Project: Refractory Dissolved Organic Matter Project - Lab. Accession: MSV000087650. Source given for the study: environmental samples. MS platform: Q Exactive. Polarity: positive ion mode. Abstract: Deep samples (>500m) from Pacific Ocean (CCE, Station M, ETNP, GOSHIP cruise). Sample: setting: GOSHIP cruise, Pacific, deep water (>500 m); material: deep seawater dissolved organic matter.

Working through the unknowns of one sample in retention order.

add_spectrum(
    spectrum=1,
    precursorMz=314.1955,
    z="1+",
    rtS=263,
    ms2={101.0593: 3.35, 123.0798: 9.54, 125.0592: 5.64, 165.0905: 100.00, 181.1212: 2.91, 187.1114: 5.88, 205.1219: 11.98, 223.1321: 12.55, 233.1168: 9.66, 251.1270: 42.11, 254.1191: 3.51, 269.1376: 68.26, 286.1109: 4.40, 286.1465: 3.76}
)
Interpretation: Neutral losses: C2H7N to 269.1376, C3H9NO2 to 223.1321. Peaks explained: 269.1376 C14H21O5+, 251.1270 C14H19O4+, 233.1168 C14H17O3+, 223.1321 C13H19O3+, 205.1219 C13H17O2+, 165.0905 C10H13O2+. Ion C16H28NO5+, likely [M+NH4]+ of C16H24O5; structure open. Confidence 0.81.

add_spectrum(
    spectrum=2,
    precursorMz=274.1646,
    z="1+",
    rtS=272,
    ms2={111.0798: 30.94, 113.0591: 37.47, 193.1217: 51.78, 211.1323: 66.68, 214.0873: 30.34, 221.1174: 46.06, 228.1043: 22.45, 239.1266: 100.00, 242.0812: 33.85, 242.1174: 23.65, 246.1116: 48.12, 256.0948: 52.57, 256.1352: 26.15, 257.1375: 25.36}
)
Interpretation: Neutral losses: NH3 to 257.1375, H2O + NH3 to 239.1266. Ion C13H24NO5+, likely [M+NH4]+ of C13H20O5; structure open. This scan alone may not settle the call. Confidence 0.86.

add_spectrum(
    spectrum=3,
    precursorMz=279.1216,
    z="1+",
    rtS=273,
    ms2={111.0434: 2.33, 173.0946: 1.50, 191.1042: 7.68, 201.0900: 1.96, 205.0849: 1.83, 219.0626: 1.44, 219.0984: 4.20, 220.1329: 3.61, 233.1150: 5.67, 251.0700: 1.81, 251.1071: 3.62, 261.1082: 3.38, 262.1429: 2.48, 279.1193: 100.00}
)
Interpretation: Neutral losses: CH2O2 to 233.1150. Low-mass fragments fit 111.0434 C6H7O2+. No confident formula. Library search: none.

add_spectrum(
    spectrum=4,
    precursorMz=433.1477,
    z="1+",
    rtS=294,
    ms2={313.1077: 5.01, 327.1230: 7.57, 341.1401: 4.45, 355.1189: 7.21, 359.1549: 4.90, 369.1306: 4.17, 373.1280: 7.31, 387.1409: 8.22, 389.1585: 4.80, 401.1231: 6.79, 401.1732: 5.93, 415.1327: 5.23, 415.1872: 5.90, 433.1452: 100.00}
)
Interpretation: Neutral losses: CH2O2 to 387.1409, CH2O2 + H2O to 369.1306. Assigned ions: 401.1231 C21H21O8+, 387.1409 C21H23O7+, 373.1280 C20H21O7+. Ion formula C22H25O9+; adduct and structure open.

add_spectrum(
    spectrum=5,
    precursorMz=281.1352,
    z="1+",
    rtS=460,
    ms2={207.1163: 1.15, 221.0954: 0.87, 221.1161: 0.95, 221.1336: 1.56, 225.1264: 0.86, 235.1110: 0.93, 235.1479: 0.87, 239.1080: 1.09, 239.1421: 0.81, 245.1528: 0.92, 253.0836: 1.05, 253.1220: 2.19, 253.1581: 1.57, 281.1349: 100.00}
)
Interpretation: Ion formula C13H22NaO5+; adduct and structure open. This ion alone may not settle the call.

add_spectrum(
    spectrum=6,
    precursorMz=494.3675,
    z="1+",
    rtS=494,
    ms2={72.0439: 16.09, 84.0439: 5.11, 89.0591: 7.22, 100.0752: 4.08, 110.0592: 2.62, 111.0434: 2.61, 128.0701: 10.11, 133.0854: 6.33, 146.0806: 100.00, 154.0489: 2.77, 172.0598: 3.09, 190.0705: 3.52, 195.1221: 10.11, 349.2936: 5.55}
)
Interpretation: Fragment formulas: 146.0806 C6H12NO3+, 128.0701 C6H10NO2+, 72.0439 C3H6NO+. Ion C25H52NO8+, likely [M+H]+ of C25H51NO8; structure open. Class: Organooxygen compounds. Confidence 0.80.

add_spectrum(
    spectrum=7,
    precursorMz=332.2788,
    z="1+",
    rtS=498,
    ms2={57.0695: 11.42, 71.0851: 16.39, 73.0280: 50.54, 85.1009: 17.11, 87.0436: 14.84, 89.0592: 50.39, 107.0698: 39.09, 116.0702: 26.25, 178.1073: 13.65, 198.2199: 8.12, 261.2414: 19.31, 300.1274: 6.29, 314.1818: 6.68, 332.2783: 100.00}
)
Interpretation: Peaks explained: 107.0698 C4H11O3+, 73.0280 C3H5O2+. Tentative composition C18H38NO4+. Confidence 0.85.

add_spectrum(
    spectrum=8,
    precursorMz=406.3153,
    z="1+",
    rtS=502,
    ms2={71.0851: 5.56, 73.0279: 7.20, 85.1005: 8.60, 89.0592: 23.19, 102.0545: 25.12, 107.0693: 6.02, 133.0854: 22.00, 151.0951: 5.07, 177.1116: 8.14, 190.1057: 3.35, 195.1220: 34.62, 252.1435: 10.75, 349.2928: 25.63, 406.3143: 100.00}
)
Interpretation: Fragments: 349.2928 C19H41O5+, 195.1220 C8H19O5+, 102.0545 C4H8NO2+. Tentative composition C21H44NO6+. Confidence 0.55.

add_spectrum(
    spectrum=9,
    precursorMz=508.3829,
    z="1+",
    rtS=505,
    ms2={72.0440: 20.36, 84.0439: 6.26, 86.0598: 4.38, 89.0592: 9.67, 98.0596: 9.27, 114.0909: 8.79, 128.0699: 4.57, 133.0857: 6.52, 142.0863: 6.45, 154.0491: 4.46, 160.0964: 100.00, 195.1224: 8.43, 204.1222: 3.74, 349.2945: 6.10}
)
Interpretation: Tentative formulas, best first: C26H54NO8+ 0.76. Under C26H54NO8+: fragments: 349.2945 C19H41O5+, 195.1224 C8H19O5+, 160.0964 C7H14NO3+, 154.0491 C7H8NO3+, 133.0857 C6H13O3+, 89.0592 C4H9O2+. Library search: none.

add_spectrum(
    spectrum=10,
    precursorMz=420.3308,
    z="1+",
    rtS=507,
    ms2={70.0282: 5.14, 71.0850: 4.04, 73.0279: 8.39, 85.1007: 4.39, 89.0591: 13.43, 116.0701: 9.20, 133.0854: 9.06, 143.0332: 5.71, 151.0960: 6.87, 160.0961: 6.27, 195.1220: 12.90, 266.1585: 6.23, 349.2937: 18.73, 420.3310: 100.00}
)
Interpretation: Peaks explained: 349.2937 C19H41O5+, 195.1220 C8H19O5+, 116.0701 C5H10NO2+. Tentative composition C22H46NO6+. Confidence 0.81.
Structure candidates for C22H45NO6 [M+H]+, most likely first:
0.16 CCCCCCCCCCCOCCOCCOCCOCCC(=O)NCCO
0.84 none of these

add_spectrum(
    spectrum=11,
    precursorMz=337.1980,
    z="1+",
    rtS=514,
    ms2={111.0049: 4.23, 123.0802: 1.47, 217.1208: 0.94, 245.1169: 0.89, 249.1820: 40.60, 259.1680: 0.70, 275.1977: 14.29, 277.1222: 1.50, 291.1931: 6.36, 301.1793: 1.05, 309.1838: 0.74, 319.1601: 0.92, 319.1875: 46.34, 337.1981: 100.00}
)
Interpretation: Neutral losses: H2O to 319.1875, CH2O2 to 291.1931. Tentative formulas, best first: C17H30NaO5+ 0.37. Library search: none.

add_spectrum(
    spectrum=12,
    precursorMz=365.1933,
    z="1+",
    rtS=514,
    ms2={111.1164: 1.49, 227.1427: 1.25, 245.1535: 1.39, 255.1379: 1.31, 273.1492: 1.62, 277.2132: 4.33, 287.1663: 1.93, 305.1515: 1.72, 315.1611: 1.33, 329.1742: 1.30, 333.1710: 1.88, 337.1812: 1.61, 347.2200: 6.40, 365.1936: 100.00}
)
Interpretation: Low-mass fragments fit 111.1164 C8H15+. No confident formula. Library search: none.

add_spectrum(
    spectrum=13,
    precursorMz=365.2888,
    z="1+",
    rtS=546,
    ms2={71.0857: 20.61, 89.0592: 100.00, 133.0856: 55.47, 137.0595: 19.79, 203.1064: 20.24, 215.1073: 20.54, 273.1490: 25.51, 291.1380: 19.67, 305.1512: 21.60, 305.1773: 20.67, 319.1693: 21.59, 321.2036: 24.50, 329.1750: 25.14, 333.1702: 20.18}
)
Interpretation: Fragments: 137.0595 C8H9O2+, 133.0856 C6H13O3+, 89.0592 C4H9O2+, 71.0857 C5H11+. Tentative composition C19H41O6+.

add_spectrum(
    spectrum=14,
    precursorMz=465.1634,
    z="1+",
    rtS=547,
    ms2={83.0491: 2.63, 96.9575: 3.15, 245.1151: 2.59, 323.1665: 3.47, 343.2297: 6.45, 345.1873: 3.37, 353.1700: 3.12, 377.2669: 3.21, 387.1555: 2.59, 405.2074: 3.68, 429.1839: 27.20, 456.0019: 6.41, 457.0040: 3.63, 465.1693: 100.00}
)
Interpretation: Low-mass fragments fit 83.0491 C5H7O+. No confident formula. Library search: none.

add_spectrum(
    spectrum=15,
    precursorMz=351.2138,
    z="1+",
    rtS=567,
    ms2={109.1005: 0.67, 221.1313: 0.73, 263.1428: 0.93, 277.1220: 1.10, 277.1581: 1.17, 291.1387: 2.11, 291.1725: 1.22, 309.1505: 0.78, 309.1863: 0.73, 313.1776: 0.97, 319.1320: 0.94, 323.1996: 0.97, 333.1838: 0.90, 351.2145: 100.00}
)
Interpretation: Low-mass fragments fit 109.1005 C8H13+. No confident formula. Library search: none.

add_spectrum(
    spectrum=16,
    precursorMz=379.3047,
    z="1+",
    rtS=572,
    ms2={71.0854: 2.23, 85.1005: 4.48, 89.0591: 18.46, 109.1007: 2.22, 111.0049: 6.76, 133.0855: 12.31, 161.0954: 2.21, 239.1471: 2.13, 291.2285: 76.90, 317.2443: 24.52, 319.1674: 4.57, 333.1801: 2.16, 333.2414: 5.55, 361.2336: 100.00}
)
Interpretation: Ion formula C20H43O6+; adduct and structure open. This scan alone may not settle the call.

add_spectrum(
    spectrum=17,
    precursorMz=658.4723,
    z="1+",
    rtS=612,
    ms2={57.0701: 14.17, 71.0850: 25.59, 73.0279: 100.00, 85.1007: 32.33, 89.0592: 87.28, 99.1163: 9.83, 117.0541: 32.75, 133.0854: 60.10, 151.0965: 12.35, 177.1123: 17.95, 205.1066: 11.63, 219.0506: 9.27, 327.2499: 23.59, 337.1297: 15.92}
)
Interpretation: Main product ions: 133.0854 C6H13O3+, 89.0592 C4H9O2+, 73.0279 C3H5O2+. Tentative composition C32H68NO12+. Confidence 0.64.
Structure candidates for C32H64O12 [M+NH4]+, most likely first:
0.05 CCCCCCCCCCOCCOCCOCCOCCOCCOCCOCCOCCOCCOCCC(=O)OC
0.05 CCCCCCCCCCOCCOCCOCCOCCOCCOCCOCCOCCOCCOCCOC(C)=O
0.90 none of these

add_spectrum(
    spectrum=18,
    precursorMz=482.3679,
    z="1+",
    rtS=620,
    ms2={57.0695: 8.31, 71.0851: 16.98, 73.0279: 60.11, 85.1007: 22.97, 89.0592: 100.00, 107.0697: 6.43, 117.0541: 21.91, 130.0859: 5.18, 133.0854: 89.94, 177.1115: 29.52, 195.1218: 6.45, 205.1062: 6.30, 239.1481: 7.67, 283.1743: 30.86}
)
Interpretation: Fragment formulas: 133.0854 C6H13O3+, 89.0592 C4H9O2+. Ion C24H52NO8+, likely [M+NH4]+ of C24H48O8; structure open. Class: Carboxylic acids and derivatives. Confidence 0.82.

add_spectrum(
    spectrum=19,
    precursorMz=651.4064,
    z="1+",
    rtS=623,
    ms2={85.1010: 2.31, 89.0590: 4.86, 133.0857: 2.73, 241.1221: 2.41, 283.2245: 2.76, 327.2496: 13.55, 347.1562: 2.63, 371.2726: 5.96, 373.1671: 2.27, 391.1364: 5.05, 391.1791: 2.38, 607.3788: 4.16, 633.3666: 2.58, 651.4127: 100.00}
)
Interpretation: Low-mass fragments fit 133.0857 C6H13O3+, 89.0590 C4H9O2+, 85.1010 C6H13+. Often a marker: 133.0857 (polyethylene glycol unit), 89.0590 (polyethylene glycol unit); isomers are possible. No confident formula. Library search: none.

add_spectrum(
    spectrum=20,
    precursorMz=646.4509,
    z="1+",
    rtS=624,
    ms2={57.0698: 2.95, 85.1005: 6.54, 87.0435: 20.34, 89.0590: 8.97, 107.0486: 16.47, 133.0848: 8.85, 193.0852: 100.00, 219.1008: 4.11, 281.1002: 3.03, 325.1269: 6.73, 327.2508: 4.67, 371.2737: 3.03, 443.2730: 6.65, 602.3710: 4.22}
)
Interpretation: Low-mass fragments fit 107.0486 C7H7O+, 89.0590 C4H9O2+, 87.0435 C4H7O2+, 85.1005 C6H13+. No confident formula. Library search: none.

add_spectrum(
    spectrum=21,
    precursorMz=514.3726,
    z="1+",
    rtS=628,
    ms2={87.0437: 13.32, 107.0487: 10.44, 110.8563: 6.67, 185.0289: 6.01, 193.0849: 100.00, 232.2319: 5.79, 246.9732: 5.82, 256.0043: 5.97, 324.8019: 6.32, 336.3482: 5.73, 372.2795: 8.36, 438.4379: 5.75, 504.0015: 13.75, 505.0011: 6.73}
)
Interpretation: Main product ions: 193.0849 C11H13O3+, 107.0487 C7H7O+, 87.0437 C4H7O2+. Tentative composition C28H52NO7+. Confidence 0.69.

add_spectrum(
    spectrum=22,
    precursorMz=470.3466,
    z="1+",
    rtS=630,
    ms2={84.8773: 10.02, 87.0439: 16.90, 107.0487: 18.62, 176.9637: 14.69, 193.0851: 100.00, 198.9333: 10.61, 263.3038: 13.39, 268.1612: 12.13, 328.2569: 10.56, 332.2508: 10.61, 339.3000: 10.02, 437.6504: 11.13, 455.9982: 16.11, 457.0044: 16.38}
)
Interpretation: Fragments: 193.0851 C11H13O3+, 107.0487 C7H7O+, 87.0439 C4H7O2+. Tentative composition C26H48NO6+.

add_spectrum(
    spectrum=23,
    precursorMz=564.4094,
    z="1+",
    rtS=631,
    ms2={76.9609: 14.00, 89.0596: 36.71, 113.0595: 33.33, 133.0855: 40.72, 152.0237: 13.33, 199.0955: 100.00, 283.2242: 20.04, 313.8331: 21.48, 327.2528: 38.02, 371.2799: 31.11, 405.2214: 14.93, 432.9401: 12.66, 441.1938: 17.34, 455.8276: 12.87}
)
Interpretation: Low-mass fragments fit 133.0855 C6H13O3+, 113.0595 C6H9O2+, 89.0596 C4H9O2+. Often a marker: 133.0855 (polyethylene glycol unit), 89.0596 (polyethylene glycol unit); isomers are possible. No confident formula. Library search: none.

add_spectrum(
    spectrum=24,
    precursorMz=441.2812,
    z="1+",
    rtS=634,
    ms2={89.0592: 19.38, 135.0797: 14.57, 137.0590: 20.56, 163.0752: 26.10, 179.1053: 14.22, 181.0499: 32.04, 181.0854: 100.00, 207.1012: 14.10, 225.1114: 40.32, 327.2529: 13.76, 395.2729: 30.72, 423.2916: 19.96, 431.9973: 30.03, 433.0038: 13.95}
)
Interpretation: Low-mass fragments fit 135.0797 C9H11O+, 89.0592 C4H9O2+. Often a marker: 89.0592 (polyethylene glycol unit); isomers are possible. No confident formula. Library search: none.

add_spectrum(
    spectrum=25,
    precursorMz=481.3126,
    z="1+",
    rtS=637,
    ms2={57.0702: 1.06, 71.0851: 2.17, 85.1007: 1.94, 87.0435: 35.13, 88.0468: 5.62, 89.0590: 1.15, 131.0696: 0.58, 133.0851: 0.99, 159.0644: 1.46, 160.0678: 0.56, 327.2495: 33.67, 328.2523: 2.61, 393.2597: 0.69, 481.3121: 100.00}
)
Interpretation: Tentative formulas, best first: C25H46NaO7+ 0.53. The first would be C25H46O7 as [M+Na]+. Under C25H46NaO7+: assigned ions: 327.2495 C17H36NaO4+, 87.0435 C4H7O2+. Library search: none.

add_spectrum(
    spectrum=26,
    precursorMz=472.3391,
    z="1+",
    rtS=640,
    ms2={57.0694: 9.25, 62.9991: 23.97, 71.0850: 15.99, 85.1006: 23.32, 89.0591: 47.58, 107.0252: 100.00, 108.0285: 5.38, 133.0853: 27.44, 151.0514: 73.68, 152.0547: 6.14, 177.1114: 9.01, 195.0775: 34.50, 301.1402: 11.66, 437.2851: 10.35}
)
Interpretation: Low-mass fragments fit 133.0853 C6H13O3+, 89.0591 C4H9O2+, 85.1006 C6H13+, 71.0850 C5H11+, 57.0694 C4H9+. Often a marker: 133.0853 (polyethylene glycol unit), 89.0591 (polyethylene glycol unit); isomers are possible. No confident formula. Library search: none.

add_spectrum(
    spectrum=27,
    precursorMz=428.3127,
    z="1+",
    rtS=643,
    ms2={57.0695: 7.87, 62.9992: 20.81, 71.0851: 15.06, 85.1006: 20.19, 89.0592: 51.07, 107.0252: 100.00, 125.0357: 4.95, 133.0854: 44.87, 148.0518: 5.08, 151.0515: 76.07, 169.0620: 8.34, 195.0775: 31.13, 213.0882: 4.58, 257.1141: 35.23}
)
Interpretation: Low-mass fragments fit 133.0854 C6H13O3+, 89.0592 C4H9O2+, 85.1006 C6H13+, 71.0851 C5H11+, 57.0695 C4H9+. Often a marker: 133.0854 (polyethylene glycol unit), 89.0592 (polyethylene glycol unit); isomers are possible. No confident formula. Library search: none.

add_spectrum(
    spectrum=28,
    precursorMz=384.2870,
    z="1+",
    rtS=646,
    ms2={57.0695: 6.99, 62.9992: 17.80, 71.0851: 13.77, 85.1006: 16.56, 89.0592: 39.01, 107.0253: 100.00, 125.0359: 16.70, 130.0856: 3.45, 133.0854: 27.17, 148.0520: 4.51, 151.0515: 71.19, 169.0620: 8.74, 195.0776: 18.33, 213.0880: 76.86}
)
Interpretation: Low-mass fragments fit 133.0854 C6H13O3+, 89.0592 C4H9O2+, 85.1006 C6H13+, 71.0851 C5H11+, 57.0695 C4H9+. Often a marker: 133.0854 (polyethylene glycol unit), 89.0592 (polyethylene glycol unit); isomers are possible. No confident formula. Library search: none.

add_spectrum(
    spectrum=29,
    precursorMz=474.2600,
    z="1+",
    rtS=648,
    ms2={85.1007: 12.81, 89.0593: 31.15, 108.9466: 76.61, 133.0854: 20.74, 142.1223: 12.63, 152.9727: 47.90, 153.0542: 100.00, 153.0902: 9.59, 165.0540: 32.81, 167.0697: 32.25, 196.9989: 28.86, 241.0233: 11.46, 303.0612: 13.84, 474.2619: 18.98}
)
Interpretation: Low-mass fragments fit 153.0542 C8H9O3+, 142.1223 C8H16NO+, 133.0854 C6H13O3+, 89.0593 C4H9O2+, 85.1007 C6H13+. Often a marker: 133.0854 (polyethylene glycol unit), 89.0593 (polyethylene glycol unit); isomers are possible. No confident formula. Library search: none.
